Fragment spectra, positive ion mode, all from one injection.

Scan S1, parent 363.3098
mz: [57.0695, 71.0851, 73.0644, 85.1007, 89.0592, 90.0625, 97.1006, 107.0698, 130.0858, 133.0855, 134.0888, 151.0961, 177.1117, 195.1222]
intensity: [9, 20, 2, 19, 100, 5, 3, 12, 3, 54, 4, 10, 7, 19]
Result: Main product ions: 195.1222 C8H19O5+, 151.0961 C6H15O4+, 107.0698 C4H11O3+, 85.1007 C6H13+, 71.0851 C5H11+, 57.0695 C4H9+. Tentatively 3,6,9,12-Tetraoxatetracosan-1-ol, CCCCCCCCCCCCOCCOCCOCCOCCO or a related isomer (C20H42O5, [M+H]+). Class: Organooxygen compounds. It comes off at 594 s.
Candidates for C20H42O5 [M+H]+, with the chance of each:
  56% 3,6,9,12-Tetraoxatetracosan-1-ol, CCCCCCCCCCCCOCCOCCOCCOCCO
  44% other

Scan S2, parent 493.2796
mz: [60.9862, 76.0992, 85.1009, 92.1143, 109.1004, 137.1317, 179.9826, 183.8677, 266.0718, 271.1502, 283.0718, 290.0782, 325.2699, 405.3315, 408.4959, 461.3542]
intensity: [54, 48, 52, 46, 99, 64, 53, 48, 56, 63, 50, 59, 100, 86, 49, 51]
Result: Ion formula probably C22H46NaO8S+. This scan alone may not settle the call. It comes off at 685 s.

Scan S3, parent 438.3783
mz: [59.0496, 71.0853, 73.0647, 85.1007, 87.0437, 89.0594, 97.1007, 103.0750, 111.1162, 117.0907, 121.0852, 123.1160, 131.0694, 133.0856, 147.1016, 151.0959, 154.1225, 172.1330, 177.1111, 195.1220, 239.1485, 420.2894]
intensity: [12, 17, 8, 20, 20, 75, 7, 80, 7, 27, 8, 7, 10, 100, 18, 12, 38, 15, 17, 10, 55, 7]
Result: Main product ions: 239.1485 C10H23O6+, 154.1225 C9H16NO+, 117.0907 C6H13O2+, 103.0750 C5H11O2+. Ion formula probably C23H52NO6+. Class: Organooxygen compounds. It comes off at 650 s.

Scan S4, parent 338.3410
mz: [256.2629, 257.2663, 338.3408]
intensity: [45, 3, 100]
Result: [M+H]+ of C22H43NO; probably N-cyclohexylhexadecanamide, CCCCCCCCCCCCCCCC(=O)NC1CCCCC1 or a near isomer. Class: Fatty Acyls. It comes off at 680 s.
Candidates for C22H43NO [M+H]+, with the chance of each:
  75% N-cyclohexylhexadecanamide, CCCCCCCCCCCCCCCC(=O)NC1CCCCC1
  25% other

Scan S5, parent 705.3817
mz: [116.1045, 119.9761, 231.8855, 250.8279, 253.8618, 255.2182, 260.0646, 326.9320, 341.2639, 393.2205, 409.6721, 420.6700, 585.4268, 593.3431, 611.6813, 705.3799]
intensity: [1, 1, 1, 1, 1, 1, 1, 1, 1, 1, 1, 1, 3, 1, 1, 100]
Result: Ion formula probably C36H58NaO12+. This scan alone may not settle the call. It comes off at 702 s.

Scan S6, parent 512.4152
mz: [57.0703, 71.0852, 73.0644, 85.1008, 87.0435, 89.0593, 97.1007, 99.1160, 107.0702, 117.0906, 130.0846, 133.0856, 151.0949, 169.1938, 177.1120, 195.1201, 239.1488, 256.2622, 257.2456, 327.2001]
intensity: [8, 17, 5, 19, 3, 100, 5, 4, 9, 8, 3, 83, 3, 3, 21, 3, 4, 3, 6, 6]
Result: Main product ions: 177.1120 C8H17O4+, 133.0856 C6H13O3+, 89.0593 C4H9O2+. Tentatively Dodecylheptaglycol, CCCCCCCCCCCCOCCOCCOCCOCCOCCOCCOCCO or a related isomer (C26H54O8, [M+NH4]+). Class: Organooxygen compounds. It comes off at 625 s.
Candidates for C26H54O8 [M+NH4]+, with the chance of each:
  68% Dodecylheptaglycol, CCCCCCCCCCCCOCCOCCOCCOCCOCCOCCOCCO
  32% other

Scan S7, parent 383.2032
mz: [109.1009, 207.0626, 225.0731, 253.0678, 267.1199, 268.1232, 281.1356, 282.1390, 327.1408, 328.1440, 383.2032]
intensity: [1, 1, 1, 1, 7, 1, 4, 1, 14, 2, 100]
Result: Losses from the precursor: C4H8 to 327.1408. Fragment formulas: 327.1408 C14H24NaO7+, 267.1199 C12H20NaO5+. Likely Tributyl citrate, CCCCOC(=O)CC(O)(CC(=O)OCCCC)C(=O)OCCCC (C18H32O7, [M+Na]+). Class: Carboxylic acids and derivatives. It comes off at 582 s.
Candidates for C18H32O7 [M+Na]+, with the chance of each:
  86% Tributyl citrate, CCCCOC(=O)CC(O)(CC(=O)OCCCC)C(=O)OCCCC
  6% tris(2-methylpropyl) 2-hydroxypropane-1,2,3-tricarboxylate, CC(C)COC(=O)CC(O)(CC(=O)OCC(C)C)C(=O)OCC(C)C
  8% other

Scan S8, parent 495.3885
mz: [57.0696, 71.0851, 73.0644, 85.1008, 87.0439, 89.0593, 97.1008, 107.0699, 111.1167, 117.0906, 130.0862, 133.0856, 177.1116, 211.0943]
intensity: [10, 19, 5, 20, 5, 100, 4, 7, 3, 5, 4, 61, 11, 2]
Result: Tentatively Dodecylheptaglycol, CCCCCCCCCCCCOCCOCCOCCOCCOCCOCCOCCO or a related isomer (C26H54O8, [M+H]+). Class: Organooxygen compounds. It comes off at 625 s.
Candidates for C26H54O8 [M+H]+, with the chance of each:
  50% Dodecylheptaglycol, CCCCCCCCCCCCOCCOCCOCCOCCOCCOCCOCCO
  50% other

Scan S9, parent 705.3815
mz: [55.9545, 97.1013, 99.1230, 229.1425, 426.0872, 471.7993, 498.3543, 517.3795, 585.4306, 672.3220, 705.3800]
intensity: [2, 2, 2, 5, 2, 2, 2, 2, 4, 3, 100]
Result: Ion formula probably C36H58NaO12+. This scan alone may not settle the call. It comes off at 712 s.

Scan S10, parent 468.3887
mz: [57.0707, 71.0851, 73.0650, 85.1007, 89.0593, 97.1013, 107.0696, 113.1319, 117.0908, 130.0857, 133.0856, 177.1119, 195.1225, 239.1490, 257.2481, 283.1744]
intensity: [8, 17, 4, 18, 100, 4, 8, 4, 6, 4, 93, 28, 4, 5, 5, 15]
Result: Fragments: 283.1744 C12H27O7+, 117.0908 C6H13O2+, 107.0696 C4H11O3+, 85.1007 C6H13+, 71.0851 C5H11+, 57.0707 C4H9+. Tentatively Hexaethylene glycol monododecyl ether, CCCCCCCCCCCCOCCOCCOCCOCCOCCOCCO or a related isomer (C24H50O7, [M+NH4]+). Class: Organooxygen compounds. It comes off at 610 s.
Candidates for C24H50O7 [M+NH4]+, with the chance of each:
  56% Hexaethylene glycol monododecyl ether, CCCCCCCCCCCCOCCOCCOCCOCCOCCOCCO
  44% other

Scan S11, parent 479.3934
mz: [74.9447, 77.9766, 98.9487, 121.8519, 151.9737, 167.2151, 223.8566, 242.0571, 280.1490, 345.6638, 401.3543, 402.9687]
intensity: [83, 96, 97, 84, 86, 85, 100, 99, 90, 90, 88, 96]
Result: Ion formula C26H55O7+; adduct and structure open. This scan alone may not settle the call. It comes off at 636 s.

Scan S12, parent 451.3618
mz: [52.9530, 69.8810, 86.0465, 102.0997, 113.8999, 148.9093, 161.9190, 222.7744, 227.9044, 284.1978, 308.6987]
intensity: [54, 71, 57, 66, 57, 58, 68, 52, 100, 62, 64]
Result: Ion formula probably C24H51O7+. This scan alone may not settle the call. It comes off at 615 s.

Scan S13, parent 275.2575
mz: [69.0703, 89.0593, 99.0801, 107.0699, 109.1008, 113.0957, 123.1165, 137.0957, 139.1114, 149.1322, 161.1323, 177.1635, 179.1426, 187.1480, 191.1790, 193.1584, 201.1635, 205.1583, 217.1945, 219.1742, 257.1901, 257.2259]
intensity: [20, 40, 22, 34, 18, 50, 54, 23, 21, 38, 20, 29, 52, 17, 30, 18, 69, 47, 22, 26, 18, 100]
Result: Ion formula C16H35O3+; adduct and structure open. This scan alone may not settle the call. It comes off at 611 s.

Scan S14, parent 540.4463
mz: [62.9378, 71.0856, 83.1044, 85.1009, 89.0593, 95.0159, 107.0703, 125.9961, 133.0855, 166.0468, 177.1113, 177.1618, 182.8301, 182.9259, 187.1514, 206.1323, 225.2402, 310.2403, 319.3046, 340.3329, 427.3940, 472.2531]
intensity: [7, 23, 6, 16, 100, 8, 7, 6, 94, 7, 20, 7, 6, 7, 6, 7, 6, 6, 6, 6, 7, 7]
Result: Fragment formulas: 107.0703 C4H11O3+, 85.1009 C6H13+, 71.0856 C5H11+. Tentatively CCCCCCCCCCCCCCOCCOCCOCCOCCOCCOCCOCCO or a related isomer (C28H58O8, [M+NH4]+). Class: Organooxygen compounds. It comes off at 641 s.
Candidates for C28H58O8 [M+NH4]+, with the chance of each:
  31% CCCCCCCCCCCCCCOCCOCCOCCOCCOCCOCCOCCO
  69% other

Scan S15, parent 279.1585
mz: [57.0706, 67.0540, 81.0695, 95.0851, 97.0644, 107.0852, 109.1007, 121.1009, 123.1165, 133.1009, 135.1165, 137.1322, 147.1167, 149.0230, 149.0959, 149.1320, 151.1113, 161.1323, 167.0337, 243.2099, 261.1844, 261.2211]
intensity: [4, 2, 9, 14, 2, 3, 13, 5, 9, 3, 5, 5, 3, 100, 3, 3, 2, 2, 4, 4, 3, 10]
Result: Peaks explained: 149.0230 C8H5O3+, 123.1165 C9H15+, 109.1007 C8H13+, 95.0851 C7H11+. Likely formula C16H22O4 ([M+H]+, ion C16H23O4+). Class: Benzene and substituted derivatives. It comes off at 583 s.
Candidates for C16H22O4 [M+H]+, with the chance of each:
  20% Dibutyl phthalate, CCCCOC(=O)c1ccccc1C(=O)OCCCC
  11% Diisobutyl phthalate, CC(C)COC(=O)c1ccccc1C(=O)OCC(C)C
  6% MEHP, CCCCC(CC)COC(=O)c1ccccc1C(=O)O
  4% Octyl hydrogen phthalate, CCCCCCCCOC(=O)c1ccccc1C(=O)O
  59% other

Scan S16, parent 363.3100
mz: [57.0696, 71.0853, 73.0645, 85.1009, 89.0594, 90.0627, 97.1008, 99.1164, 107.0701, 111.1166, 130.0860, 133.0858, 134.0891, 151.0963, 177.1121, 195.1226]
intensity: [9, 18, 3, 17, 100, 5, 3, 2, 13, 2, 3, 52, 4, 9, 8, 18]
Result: Peaks explained: 195.1226 C8H19O5+, 71.0853 C5H11+. Tentatively 3,6,9,12-Tetraoxatetracosan-1-ol, CCCCCCCCCCCCOCCOCCOCCOCCO or a related isomer (C20H42O5, [M+H]+). Class: Organooxygen compounds. It comes off at 596 s.
Candidates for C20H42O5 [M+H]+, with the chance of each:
  56% 3,6,9,12-Tetraoxatetracosan-1-ol, CCCCCCCCCCCCOCCOCCOCCOCCO
  44% other

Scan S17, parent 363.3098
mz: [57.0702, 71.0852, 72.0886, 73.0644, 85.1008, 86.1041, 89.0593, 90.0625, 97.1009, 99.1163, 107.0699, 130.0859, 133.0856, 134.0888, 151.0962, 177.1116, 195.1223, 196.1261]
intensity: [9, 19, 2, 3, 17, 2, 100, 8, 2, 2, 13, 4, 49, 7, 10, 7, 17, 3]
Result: Main product ions: 195.1223 C8H19O5+, 85.1008 C6H13+, 71.0852 C5H11+. Tentatively 3,6,9,12-Tetraoxatetracosan-1-ol, CCCCCCCCCCCCOCCOCCOCCOCCO or a related isomer (C20H42O5, [M+H]+). Class: Organooxygen compounds. It comes off at 610 s.
Candidates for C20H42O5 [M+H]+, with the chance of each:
  55% 3,6,9,12-Tetraoxatetracosan-1-ol, CCCCCCCCCCCCOCCOCCOCCOCCO
  45% other

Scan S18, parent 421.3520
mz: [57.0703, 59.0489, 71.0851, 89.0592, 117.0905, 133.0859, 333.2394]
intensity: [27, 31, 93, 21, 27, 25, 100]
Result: Fragments: 117.0905 C6H13O2+, 71.0851 C5H11+, 59.0489 C3H7O+, 57.0703 C4H9+. Ion formula probably C23H49O6+. Class: Organooxygen compounds. It comes off at 624 s.

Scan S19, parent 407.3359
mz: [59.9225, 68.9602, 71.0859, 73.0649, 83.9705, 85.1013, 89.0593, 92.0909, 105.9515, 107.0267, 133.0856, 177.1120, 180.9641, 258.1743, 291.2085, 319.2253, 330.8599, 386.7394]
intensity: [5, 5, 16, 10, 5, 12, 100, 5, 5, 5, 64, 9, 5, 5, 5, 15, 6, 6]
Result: Fragments: 85.1013 C6H13+, 73.0649 C4H9O+, 71.0859 C5H11+. [M+H]+ of C22H46O6; probably Laureth-5, CCCCCCCCCCCCOCCOCCOCCOCCOCCO or a near isomer. Class: Organooxygen compounds. It comes off at 609 s.
Candidates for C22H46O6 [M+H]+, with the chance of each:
  48% Laureth-5, CCCCCCCCCCCCOCCOCCOCCOCCOCCO
  52% other

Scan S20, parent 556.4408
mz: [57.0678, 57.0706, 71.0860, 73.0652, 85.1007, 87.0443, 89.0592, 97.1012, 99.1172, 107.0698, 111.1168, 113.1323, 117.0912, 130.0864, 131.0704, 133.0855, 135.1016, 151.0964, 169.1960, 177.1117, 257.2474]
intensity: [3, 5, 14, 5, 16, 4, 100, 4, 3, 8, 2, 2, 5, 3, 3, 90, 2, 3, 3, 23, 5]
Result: Peaks explained: 177.1117 C8H17O4+, 133.0855 C6H13O3+, 89.0592 C4H9O2+. Tentatively Octaethylene glycol monododecyl ether, CCCCCCCCCCCCOCCOCCOCCOCCOCCOCCOCCOCCO or a related isomer (C28H58O9, [M+NH4]+). Class: Organooxygen compounds. It comes off at 628 s.
Candidates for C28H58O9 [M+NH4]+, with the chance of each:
  56% Octaethylene glycol monododecyl ether, CCCCCCCCCCCCOCCOCCOCCOCCOCCOCCOCCOCCO
  44% other

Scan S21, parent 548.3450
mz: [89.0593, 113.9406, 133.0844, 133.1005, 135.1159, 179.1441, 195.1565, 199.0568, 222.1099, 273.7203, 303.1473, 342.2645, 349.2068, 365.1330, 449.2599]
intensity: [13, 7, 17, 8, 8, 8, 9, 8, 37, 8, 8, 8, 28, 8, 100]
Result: By mass alone: 133.1005 C10H13+, 89.0593 C4H9O2+. No formula scored well. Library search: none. It comes off at 618 s.

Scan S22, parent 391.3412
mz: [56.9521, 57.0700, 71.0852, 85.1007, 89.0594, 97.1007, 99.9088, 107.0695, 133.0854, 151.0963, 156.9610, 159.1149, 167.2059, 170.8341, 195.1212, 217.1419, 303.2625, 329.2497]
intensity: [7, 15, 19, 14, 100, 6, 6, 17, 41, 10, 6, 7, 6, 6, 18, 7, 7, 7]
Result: Tentatively 2-[2-[2-(2-tetradecoxyethoxy)ethoxy]ethoxy]ethanol, CCCCCCCCCCCCCCOCCOCCOCCOCCO or a related isomer (C22H46O5, [M+H]+). Class: Organooxygen compounds. It comes off at 643 s.
Candidates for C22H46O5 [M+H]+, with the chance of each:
  63% 2-[2-[2-(2-tetradecoxyethoxy)ethoxy]ethoxy]ethanol, CCCCCCCCCCCCCCOCCOCCOCCOCCO
  37% other

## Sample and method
Source given for the study: environmental samples
Mass spectrometer: LTQ Orbitrap Elite
Run details: method: LC-MS/MS positive mode, LTQ Orbitrap Elite; site: Border Field; latitude and longitude as deposited: 32.54 N, 117.12 W; setting: coastal air; material: aerosol
Data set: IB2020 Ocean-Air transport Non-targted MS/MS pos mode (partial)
